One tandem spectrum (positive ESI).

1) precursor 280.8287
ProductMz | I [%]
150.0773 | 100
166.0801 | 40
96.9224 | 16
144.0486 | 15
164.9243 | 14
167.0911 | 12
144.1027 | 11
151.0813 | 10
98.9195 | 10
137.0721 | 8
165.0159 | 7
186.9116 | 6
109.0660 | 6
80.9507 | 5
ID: No formula scored well. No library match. RT 0.2 min.

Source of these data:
Sample origin: Homo sapiens
Acquired on: maXis
Clinical group: pregnant
Material: urine
Treatment: before probiotic supplement
Method: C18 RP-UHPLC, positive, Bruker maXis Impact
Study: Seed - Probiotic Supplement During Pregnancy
